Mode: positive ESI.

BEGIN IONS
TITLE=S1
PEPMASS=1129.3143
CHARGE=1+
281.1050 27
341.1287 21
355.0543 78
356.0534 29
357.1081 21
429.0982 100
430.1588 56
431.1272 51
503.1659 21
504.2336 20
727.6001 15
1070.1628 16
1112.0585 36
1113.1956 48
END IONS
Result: Likely siloxane background ion. This scan alone may not settle the call. It comes off at 1542 s.

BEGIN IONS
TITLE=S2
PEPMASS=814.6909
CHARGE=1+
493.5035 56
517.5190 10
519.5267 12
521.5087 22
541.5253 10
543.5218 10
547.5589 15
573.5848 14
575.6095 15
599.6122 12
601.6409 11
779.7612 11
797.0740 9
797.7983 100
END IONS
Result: The ion is C51H92NO6+. This scan alone may not settle the call. It comes off at 1559 s.

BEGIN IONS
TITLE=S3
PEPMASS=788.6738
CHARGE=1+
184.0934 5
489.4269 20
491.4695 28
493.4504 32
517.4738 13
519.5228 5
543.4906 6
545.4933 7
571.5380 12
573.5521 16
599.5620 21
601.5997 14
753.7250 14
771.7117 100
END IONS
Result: Best ion formula, uncertain: C49H90NO6+. This scan alone may not settle the call. It comes off at 1541 s.

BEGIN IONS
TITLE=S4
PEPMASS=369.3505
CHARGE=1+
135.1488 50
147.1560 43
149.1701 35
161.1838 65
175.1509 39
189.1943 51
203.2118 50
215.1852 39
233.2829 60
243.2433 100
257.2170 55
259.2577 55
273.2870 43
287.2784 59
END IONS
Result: The ion is C27H45+. This scan alone may not settle the call. It comes off at 1520 s.

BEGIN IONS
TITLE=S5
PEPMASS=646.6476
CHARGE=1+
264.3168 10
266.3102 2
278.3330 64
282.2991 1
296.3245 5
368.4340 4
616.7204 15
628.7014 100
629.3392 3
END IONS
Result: Best ion formula, uncertain: C43H84NO2+. This scan alone may not settle the call. Some main peaks are unassigned, so the spectrum may be mixed. It comes off at 1535 s.

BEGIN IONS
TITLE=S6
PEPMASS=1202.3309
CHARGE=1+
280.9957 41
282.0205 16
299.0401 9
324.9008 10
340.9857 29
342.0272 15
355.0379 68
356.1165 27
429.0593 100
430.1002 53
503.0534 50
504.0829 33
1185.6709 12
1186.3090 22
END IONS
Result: Likely siloxane background ion. This scan alone may not settle the call. It comes off at 1552 s.

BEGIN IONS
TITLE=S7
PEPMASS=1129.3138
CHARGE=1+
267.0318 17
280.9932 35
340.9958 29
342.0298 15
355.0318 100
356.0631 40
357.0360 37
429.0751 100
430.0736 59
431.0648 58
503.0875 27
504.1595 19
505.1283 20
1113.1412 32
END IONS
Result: Likely siloxane background ion. This scan alone may not settle the call. It comes off at 1531 s.

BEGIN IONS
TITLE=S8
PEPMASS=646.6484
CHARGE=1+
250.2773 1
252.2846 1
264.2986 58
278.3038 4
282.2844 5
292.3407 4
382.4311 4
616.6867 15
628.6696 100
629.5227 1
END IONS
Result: Best ion formula, uncertain: C43H84NO2+. This scan alone may not settle the call. Some main peaks are unassigned, so the spectrum may be mixed. It comes off at 1545 s.

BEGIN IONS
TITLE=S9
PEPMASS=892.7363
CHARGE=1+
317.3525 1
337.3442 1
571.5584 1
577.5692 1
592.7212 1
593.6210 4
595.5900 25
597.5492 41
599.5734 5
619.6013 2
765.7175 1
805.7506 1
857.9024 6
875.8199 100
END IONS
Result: Best ion formula, uncertain: C57H98NO6+. Some main peaks are unassigned, so the spectrum may be mixed. It comes off at 1562 s.

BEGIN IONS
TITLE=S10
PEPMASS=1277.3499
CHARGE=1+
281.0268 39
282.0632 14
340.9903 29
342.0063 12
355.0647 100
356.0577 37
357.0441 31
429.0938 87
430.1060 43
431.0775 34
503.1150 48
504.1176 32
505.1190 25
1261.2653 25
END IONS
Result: Likely siloxane background ion. This scan alone may not settle the call. It comes off at 1568 s.

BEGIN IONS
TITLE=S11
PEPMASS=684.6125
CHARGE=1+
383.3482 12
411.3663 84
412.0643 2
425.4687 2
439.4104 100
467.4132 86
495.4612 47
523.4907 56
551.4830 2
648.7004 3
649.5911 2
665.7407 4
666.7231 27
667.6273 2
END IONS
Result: Best ion formula, uncertain: C41H82NO6+. This scan alone may not settle the call. It comes off at 1519 s.

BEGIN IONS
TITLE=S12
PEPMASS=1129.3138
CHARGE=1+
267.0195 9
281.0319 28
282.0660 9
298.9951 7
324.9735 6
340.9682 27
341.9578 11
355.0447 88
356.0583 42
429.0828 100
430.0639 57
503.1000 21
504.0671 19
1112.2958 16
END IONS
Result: Likely siloxane background ion. This scan alone may not settle the call. It comes off at 1532 s.

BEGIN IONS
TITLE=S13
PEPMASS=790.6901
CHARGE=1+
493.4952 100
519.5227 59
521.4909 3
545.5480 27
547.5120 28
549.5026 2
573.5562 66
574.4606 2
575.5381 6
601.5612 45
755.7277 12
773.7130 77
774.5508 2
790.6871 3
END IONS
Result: The ion is C49H92NO6+. This scan alone may not settle the call. It comes off at 1566 s.

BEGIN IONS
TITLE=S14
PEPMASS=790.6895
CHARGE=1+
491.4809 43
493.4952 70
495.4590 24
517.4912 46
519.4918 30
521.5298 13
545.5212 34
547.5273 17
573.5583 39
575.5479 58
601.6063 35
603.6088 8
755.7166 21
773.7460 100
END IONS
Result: The ion is C49H92NO6+. This scan alone may not settle the call. It comes off at 1574 s.

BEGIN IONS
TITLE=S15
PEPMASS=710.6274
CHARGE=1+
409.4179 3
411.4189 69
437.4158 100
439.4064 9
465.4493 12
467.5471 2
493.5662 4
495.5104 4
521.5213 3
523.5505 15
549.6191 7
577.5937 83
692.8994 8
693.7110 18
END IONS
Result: Best ion formula, uncertain: C43H84NO6+. This scan alone may not settle the call. It comes off at 1529 s.

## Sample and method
Instrument: LTQ Velos ETD
Method: LC-MS/MS lipidomics positive mode
Run type: pooled QC
Dataset: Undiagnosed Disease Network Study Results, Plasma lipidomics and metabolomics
